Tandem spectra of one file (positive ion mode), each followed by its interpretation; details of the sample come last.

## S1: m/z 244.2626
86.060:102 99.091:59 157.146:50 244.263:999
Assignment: Best ion formula, uncertain: C15H34NO+. Elutes at 10.0 min.

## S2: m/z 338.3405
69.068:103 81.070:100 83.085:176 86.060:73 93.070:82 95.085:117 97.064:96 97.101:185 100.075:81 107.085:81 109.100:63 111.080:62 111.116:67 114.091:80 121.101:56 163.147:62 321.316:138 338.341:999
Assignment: Ion C22H44NO+, likely [M+H]+ of C22H43NO; structure open. Estimated probability 0.93. Elutes at 21.1 min.
Peak assignments: m/z 338.341 C22H44NO+ (precursor); m/z 321.316 C22H41O+; m/z 163.147 C12H19+; m/z 121.101 C9H13+; m/z 114.091 C6H12NO+; m/z 111.116 C8H15+; m/z 111.080 C7H11O+; m/z 109.100 C8H13+; m/z 107.085 C8H11+; m/z 100.075 C5H10NO+; m/z 97.101 C7H13+; m/z 97.064 C6H9O+; m/z 95.085 C7H11+; m/z 93.070 C7H9+; m/z 86.060 C4H8NO+; m/z 83.085 C6H11+; m/z 81.070 C6H9+; m/z 69.068 C5H9+

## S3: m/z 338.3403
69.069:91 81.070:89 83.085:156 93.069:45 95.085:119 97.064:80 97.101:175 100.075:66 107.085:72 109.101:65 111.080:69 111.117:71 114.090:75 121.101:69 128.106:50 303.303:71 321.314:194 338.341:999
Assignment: Ion C22H44NO+, likely [M+H]+ of C22H43NO; structure open. Estimated probability 0.95. Elutes at 19.6 min.
Peak assignments: m/z 338.341 C22H44NO+ (precursor); m/z 321.314 C22H41O+; m/z 303.303 C22H39+; m/z 128.106 C7H14NO+; m/z 121.101 C9H13+; m/z 114.090 C6H12NO+; m/z 111.117 C8H15+; m/z 111.080 C7H11O+; m/z 109.101 C8H13+; m/z 107.085 C8H11+; m/z 100.075 C5H10NO+; m/z 97.101 C7H13+; m/z 97.064 C6H9O+; m/z 95.085 C7H11+; m/z 93.069 C7H9+; m/z 83.085 C6H11+; m/z 81.070 C6H9+; m/z 69.069 C5H9+

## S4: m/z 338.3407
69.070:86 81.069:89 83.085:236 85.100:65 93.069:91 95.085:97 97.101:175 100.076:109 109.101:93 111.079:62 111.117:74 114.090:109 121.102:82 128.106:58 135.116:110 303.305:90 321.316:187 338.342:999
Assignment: Ion C22H44NO+, likely [M+H]+ of C22H43NO; structure open. Likely class: Fatty Acyls. Estimated probability 0.94. Elutes at 22.1 min.
Peak assignments: m/z 338.342 C22H44NO+ (precursor); m/z 321.316 C22H41O+; m/z 303.305 C22H39+; m/z 135.116 C10H15+; m/z 128.106 C7H14NO+; m/z 121.102 C9H13+; m/z 114.090 C6H12NO+; m/z 111.117 C8H15+; m/z 111.079 C7H11O+; m/z 109.101 C8H13+; m/z 100.076 C5H10NO+; m/z 97.101 C7H13+; m/z 95.085 C7H11+; m/z 93.069 C7H9+; m/z 85.100 C6H13+; m/z 83.085 C6H11+; m/z 81.069 C6H9+; m/z 69.070 C5H9+

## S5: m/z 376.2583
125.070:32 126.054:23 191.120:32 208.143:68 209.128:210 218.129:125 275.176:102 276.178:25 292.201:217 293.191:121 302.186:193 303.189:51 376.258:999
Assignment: Likely CC(C)(C)C(=O)Nc1cc(NC(=O)C(C)(C)C)cc(NC(=O)C(C)(C)C)c1 (C21H33N3O3, [M+H]+). Estimated probability 0.71. Elutes at 9.5 min.
Candidates for C21H33N3O3 [M+H]+, with the chance of each: CC(C)(C)C(=O)Nc1cc(NC(=O)C(C)(C)C)cc(NC(=O)C(C)(C)C)c1 0.71; something else 0.29
Peak assignments: m/z 376.258 C21H34N3O3+ (precursor); m/z 302.186 C17H24N3O2+; m/z 292.201 C16H26N3O2+ (piece *Nc1cc(NC(=O)C(C)(C)C)cc(NC(=O)C(C)(C)C)c1); m/z 275.176 C16H23N2O2+ (piece *c1cc(NC(=O)C(C)(C)C)cc(NC(=O)C(C)(C)C)c1); m/z 218.129 C12H16N3O+; m/z 209.128 C11H17N2O2+; m/z 208.143 C11H18N3O+; m/z 126.054 C6H8NO2+; m/z 125.070 C6H9N2O+

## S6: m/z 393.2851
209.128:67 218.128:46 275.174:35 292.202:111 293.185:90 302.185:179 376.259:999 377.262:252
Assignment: Tentatively CC(C)(C)C(=O)Nc1cc(NC(=O)C(C)(C)C)cc(NC(=O)C(C)(C)C)c1 (C21H33N3O3, [M+NH4]+). Likely class: Benzene and substituted derivatives. Estimated probability 0.67. Elutes at 9.5 min.
Candidates for C21H33N3O3 [M+NH4]+, with the chance of each: CC(C)(C)C(=O)Nc1cc(NC(=O)C(C)(C)C)cc(NC(=O)C(C)(C)C)c1 0.67; N-[3,5-bis(2-methylbutanoylamino)phenyl]-2-methylbutanamide, CCC(C)C(=O)Nc1cc(NC(=O)C(C)CC)cc(NC(=O)C(C)CC)c1 0.05; something else 0.28
Peak assignments: m/z 376.259 C21H34N3O3+; m/z 293.185 C16H25N2O3+; m/z 292.202 C16H26N3O2+; m/z 218.128 C12H16N3O+; m/z 209.128 C11H17N2O2+

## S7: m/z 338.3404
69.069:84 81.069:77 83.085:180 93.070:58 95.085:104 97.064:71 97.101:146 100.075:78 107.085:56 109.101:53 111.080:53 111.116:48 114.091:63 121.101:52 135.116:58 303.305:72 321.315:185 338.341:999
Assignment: Ion C22H44NO+, likely [M+H]+ of C22H43NO; structure open. Estimated probability 0.96. Elutes at 17.8 min.
Peak assignments: m/z 338.341 C22H44NO+ (precursor); m/z 321.315 C22H41O+; m/z 303.305 C22H39+; m/z 135.116 C10H15+; m/z 121.101 C9H13+; m/z 114.091 C6H12NO+; m/z 111.116 C8H15+; m/z 111.080 C7H11O+; m/z 109.101 C8H13+; m/z 107.085 C8H11+; m/z 100.075 C5H10NO+; m/z 97.101 C7H13+; m/z 97.064 C6H9O+; m/z 95.085 C7H11+; m/z 93.070 C7H9+; m/z 83.085 C6H11+; m/z 81.069 C6H9+; m/z 69.069 C5H9+

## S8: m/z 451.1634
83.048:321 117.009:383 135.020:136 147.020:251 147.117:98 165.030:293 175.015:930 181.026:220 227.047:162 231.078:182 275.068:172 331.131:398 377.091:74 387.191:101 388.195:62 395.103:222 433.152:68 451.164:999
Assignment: Best ion formula, uncertain: C19H33O8P2+. Estimated probability 0.61. Elutes at 8.7 min.
Peak assignments: m/z 451.164 C19H33O8P2+ (precursor); m/z 433.152 C19H31O7P2+; m/z 395.103 C15H25O8P2+; m/z 377.091 C15H23O7P2+; m/z 181.026 C5H10O5P+; m/z 175.015 C6H8O4P+; m/z 165.030 C5H10O4P+; m/z 147.117 C11H15+; m/z 147.020 C5H8O3P+; m/z 135.020 C4H8O3P+; m/z 83.048 C5H7O+

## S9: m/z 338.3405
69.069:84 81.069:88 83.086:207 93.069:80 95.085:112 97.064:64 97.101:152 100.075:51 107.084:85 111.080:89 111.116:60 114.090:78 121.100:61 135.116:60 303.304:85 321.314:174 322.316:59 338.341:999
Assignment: Ion C22H44NO+, likely [M+H]+ of C22H43NO; structure open. Likely class: Fatty Acyls. Estimated probability 0.92. Elutes at 21.6 min.
Peak assignments: m/z 338.341 C22H44NO+ (precursor); m/z 321.314 C22H41O+; m/z 303.304 C22H39+; m/z 135.116 C10H15+; m/z 121.100 C9H13+; m/z 114.090 C6H12NO+; m/z 111.116 C8H15+; m/z 111.080 C7H11O+; m/z 107.084 C8H11+; m/z 100.075 C5H10NO+; m/z 97.101 C7H13+; m/z 97.064 C6H9O+; m/z 95.085 C7H11+; m/z 93.069 C7H9+; m/z 83.086 C6H11+; m/z 81.069 C6H9+; m/z 69.069 C5H9+

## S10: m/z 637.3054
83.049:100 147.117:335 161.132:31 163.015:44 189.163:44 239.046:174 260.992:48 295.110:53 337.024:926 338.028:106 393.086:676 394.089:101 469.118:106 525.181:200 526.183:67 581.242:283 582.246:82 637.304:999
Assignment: Ion C33H51O8P2+, likely [M+H]+ of C33H50O8P2; structure open. Likely class: Organic phosphoric acids and derivatives. Estimated probability 0.80. Elutes at 15.7 min.
Candidates for C33H50O8P2 [M+H]+, with the chance of each: CC(C)(C)c1ccc(OP2(=O)OCC3(CO2)COP(=O)(Oc2ccc(C(C)(C)C)cc2C(C)(C)C)OC3)c(C(C)(C)C)c1 0.48; something else 0.52
Peak assignments: m/z 637.304 C33H51O8P2+ (precursor); m/z 581.242 C29H43O8P2+; m/z 525.181 C25H35O8P2+; m/z 469.118 C21H27O8P2+; m/z 393.086 C15H23O8P2+; m/z 260.992 C5H11O8P2+; m/z 239.046 C11H12O4P+; m/z 189.163 C14H21+; m/z 163.015 C5H8O4P+; m/z 147.117 C11H15+; m/z 83.049 C5H7O+

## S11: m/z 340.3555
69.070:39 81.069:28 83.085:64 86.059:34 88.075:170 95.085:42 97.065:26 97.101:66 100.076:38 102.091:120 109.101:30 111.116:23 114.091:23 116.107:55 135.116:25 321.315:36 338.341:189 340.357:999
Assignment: Composition C22H46NO+; not identified further. Estimated probability 1.00. Elutes at 19.1 min.
Peak assignments: m/z 340.357 C22H46NO+ (precursor); m/z 135.116 C10H15+; m/z 116.107 C6H14NO+; m/z 114.091 C6H12NO+; m/z 111.116 C8H15+; m/z 109.101 C8H13+; m/z 102.091 C5H12NO+; m/z 100.076 C5H10NO+; m/z 97.101 C7H13+; m/z 97.065 C6H9O+; m/z 95.085 C7H11+; m/z 88.075 C4H10NO+; m/z 86.059 C4H8NO+; m/z 83.085 C6H11+; m/z 81.069 C6H9+; m/z 69.070 C5H9+

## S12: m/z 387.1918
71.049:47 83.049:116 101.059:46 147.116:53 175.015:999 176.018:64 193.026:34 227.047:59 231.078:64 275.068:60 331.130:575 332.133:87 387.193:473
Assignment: Best ion formula, uncertain: C21H27N2O5+. Estimated probability 0.75. Elutes at 10.0 min.
Peak assignments: m/z 387.193 C21H27N2O5+ (precursor); m/z 331.130 C17H19N2O5+; m/z 275.068 C13H11N2O5+; m/z 231.078 C12H11N2O3+; m/z 227.047 C12H7N2O3+; m/z 147.116 C11H15+; m/z 101.059 C5H9O2+; m/z 83.049 C5H7O+; m/z 71.049 C4H7O+

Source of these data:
Mass spectrometer: impact II
Run type: blank
Method: positive mode, impact II
Dataset: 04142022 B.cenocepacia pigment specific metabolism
